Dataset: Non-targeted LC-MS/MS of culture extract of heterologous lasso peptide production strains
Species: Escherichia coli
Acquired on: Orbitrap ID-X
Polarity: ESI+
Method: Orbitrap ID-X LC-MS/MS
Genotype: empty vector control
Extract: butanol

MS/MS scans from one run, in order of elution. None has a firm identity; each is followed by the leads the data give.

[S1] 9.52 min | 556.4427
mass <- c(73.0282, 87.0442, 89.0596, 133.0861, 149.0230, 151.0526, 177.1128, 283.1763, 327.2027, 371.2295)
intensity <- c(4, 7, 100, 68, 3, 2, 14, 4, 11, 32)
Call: Likely Octaethylene glycol monododecyl ether, CCCCCCCCCCCCOCCOCCOCCOCCOCCOCCOCCOCCO or a close isomer (C28H58O9, [M+NH4]+). Likely class: Organooxygen compounds. Estimated probability 0.71.
Fragment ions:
87.0442: C4H7O2+
89.0596: C4H9O2+
133.0861: C6H13O3+
177.1128: C8H17O4+
Possible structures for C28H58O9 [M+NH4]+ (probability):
Octaethylene glycol monododecyl ether, CCCCCCCCCCCCOCCOCCOCCOCCOCCOCCOCCOCCO (0.71)
something else (0.29)

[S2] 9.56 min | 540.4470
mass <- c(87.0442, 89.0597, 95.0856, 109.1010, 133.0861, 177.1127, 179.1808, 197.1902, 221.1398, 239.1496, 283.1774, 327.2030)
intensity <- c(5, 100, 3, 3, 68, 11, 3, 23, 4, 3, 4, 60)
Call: [M+NH4]+ of C28H58O8; a weak lead is CCCCCCCCCCCCCCOCCOCCOCCOCCOCCOCCOCCO or something close to it. Likely class: Organooxygen compounds. Estimated probability 0.60.
Fragment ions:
87.0442: C4H7O2+
197.1902: C13H25O+
Possible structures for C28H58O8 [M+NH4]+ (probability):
CCCCCCCCCCCCCCOCCOCCOCCOCCOCCOCCOCCO (0.60)
something else (0.40)

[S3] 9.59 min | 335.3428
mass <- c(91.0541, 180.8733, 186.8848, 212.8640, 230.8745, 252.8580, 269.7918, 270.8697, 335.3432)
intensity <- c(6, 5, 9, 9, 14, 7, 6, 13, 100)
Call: Composition C22H43N2+; not identified further. Another ion of the same compound would help confirm this.

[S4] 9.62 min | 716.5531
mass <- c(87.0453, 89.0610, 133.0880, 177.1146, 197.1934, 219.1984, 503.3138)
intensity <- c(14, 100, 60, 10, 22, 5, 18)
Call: Ion formula probably C36H78NO12+. The call may need more than this one scan.

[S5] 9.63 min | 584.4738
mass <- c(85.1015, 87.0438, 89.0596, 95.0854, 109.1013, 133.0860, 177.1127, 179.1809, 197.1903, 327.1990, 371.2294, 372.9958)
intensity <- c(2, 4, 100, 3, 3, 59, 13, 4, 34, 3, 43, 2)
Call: [M+NH4]+ of C30H62O9; a weak lead is CCCCCCCCCCCCCCOCCOCCOCCOCCOCCOCCOCCOCCO or something close to it. Likely class: Organooxygen compounds. Estimated probability 0.59.
Fragment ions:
87.0438: C4H7O2+
89.0596: C4H9O2+
133.0860: C6H13O3+
177.1127: C8H17O4+
197.1903: C13H25O+
Possible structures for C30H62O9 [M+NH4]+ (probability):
CCCCCCCCCCCCCCOCCOCCOCCOCCOCCOCCOCCOCCO (0.59)
something else (0.41)

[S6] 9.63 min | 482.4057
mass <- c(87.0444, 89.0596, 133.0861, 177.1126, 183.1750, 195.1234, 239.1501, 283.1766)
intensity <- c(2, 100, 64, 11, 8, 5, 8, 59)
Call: Ion C25H56NO7+, likely [M+NH4]+ of C25H52O7; structure open. Likely class: Organooxygen compounds. Estimated probability 0.88.
Fragment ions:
183.1750: C12H23O+
195.1234: C8H19O5+
Possible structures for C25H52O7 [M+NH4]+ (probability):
CCCCCCCCCCCCCOCCOCCOCCOCCOCCOCCO (0.27)
CCCCCCCCCCCC(C)OCCOCCOCCOCCOCCOCCO (in silico) (0.08)
something else (0.65)

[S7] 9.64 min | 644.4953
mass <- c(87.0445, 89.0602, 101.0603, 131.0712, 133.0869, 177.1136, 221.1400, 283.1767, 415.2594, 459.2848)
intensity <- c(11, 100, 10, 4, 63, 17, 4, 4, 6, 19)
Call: [M+NH4]+ of C32H66O11; a weak lead is CCCCCCCCCCCCOCCOCCOCCOCCOCCOCCOCCOCCOCCOCCO or something close to it. Likely class: Organooxygen compounds. This scan alone may not settle the call. Estimated probability 0.55.
Fragment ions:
87.0445: C4H7O2+
89.0602: C4H9O2+
101.0603: C5H9O2+
Possible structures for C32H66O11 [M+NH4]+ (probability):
CCCCCCCCCCCCOCCOCCOCCOCCOCCOCCOCCOCCOCCOCCO (0.55)
something else (0.45)

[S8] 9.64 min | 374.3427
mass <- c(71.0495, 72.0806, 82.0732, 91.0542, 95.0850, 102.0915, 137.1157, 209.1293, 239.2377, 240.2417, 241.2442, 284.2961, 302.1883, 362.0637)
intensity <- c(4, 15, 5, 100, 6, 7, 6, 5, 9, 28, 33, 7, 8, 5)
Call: Ion formula probably C25H44NO+. Estimated probability 0.80.
Fragment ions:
71.0495: C4H7O+
72.0806: C4H10N+
91.0542: C7H7+
95.0850: C7H11+
102.0915: C5H12NO+
239.2377: C16H31O+

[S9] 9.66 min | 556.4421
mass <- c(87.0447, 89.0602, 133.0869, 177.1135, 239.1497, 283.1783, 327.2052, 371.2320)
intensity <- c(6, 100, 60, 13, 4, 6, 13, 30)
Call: Composition C28H62NO9+; not identified further. This scan alone may not settle the call.

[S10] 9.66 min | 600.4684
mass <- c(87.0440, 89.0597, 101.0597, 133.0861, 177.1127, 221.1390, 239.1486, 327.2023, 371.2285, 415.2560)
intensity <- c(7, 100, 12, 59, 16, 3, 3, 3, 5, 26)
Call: Likely Polidocanol, CCCCCCCCCCCCOCCOCCOCCOCCOCCOCCOCCOCCOCCO or a close isomer (C30H62O10, [M+NH4]+). Likely class: Organooxygen compounds. Estimated probability 0.86.
Fragment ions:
87.0440: C4H7O2+
89.0597: C4H9O2+
101.0597: C5H9O2+
133.0861: C6H13O3+
177.1127: C8H17O4+
371.2285: C16H35O9+
Possible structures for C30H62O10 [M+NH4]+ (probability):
Polidocanol, CCCCCCCCCCCCOCCOCCOCCOCCOCCOCCOCCOCCOCCO (0.86)
something else (0.14)

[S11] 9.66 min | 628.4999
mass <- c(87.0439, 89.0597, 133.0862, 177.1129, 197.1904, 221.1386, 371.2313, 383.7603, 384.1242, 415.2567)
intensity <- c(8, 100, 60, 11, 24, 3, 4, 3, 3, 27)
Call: [M+NH4]+ of C32H66O10; a weak lead is CCCCCCCCCCCCCCOCCOCCOCCOCCOCCOCCOCCOCCOCCO or something close to it. Likely class: Organooxygen compounds. Estimated probability 0.65.
Fragment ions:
87.0439: C4H7O2+
89.0597: C4H9O2+
133.0862: C6H13O3+
177.1129: C8H17O4+
197.1904: C13H25O+
Possible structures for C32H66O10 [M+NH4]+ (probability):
CCCCCCCCCCCCCCOCCOCCOCCOCCOCCOCCOCCOCCOCCO (0.65)
something else (0.35)

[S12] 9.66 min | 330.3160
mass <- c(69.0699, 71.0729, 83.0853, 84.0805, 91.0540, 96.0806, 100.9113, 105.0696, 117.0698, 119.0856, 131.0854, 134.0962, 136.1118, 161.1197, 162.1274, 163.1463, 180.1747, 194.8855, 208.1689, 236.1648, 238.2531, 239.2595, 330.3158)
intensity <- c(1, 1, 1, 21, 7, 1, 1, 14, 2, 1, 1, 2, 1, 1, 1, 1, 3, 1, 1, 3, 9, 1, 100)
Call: Ion C23H40N+, likely [M]+ of C23H40N; structure open. Estimated probability 0.71.
Fragment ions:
69.0699: C5H9+
83.0853: C6H11+
84.0805: C5H10N+
91.0540: C7H7+
105.0696: C8H9+
117.0698: C9H9+
131.0854: C10H11+
134.0962: C9H12N+
162.1274: C11H16N+
180.1747: C12H22N+
238.2531: C16H32N+ (C7H8 lost)
330.3158: precursor
Possible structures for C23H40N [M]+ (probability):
1-benzyl-1-dodecylpyrrolidin-1-ium, CCCCCCCCCCCC[N+]1(Cc2ccccc2)CCCC1 (0.13)
benzyl-dimethyl-tetradec-1-enylazanium, CCCCCCCCCCCCC=C[N+](C)(C)Cc1ccccc1 (0.10)
benzyl-dodecyl-methyl-prop-2-enylazanium, C=CC[N+](C)(CCCCCCCCCCCC)Cc1ccccc1 (0.09)
something else (0.68)

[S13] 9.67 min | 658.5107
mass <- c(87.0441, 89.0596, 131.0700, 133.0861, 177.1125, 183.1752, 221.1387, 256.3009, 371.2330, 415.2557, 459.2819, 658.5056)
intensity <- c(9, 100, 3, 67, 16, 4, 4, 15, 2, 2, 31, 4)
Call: Ion C33H72NO11+, likely [M+NH4]+ of C33H68O11; structure open. Likely class: Organooxygen compounds. Estimated probability 0.77.
Fragment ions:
87.0441: C4H7O2+
89.0596: C4H9O2+
133.0861: C6H13O3+
177.1125: C8H17O4+
183.1752: C12H23O+
221.1387: C10H21O5+
658.5056: precursor
Possible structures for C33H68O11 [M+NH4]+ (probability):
C13-Alcohol-10-ethoxylate, CCCCCCCCCCCCCOCCOCCOCCOCCOCCOCCOCCOCCOCCOCCO (0.23)
CCCCCCCCCCCC(C)OCCOCCOCCOCCOCCOCCOCCOCCOCCOCCO (0.20)
CC(C)CCCCCCCCCCOCCOCCOCCOCCOCCOCCOCCOCCOCCOCCO (0.05)
something else (0.52)

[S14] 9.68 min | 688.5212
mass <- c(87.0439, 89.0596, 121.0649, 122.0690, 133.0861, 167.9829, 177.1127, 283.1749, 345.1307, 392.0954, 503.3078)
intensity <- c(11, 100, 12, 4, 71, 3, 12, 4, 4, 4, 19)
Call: Ion C34H74NO12+, likely [M+NH4]+ of C34H70O12; structure open. Likely class: Organooxygen compounds. Estimated probability 0.88.
Fragment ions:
87.0439: C4H7O2+
89.0596: C4H9O2+
121.0649: C8H9O+
133.0861: C6H13O3+
177.1127: C8H17O4+
283.1749: C12H27O7+
503.3078: C22H47O12+
Possible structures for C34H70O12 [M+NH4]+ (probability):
CCCCCCCCCCCCOCCOCCOCCOCCOCCOCCOCCOCCOCCOCCOCCO (0.36)
CCCCCCCCCCC(C)OCCOCCOCCOCCOCCOCCOCCOCCOCCOCCOCCO (in silico) (0.04)
something else (0.60)

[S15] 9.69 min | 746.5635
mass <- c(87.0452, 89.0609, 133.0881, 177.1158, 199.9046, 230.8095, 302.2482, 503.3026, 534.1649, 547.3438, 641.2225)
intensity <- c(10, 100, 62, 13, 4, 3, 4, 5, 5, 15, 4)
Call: Ion formula probably C37H80NO13+. This scan alone may not settle the call.
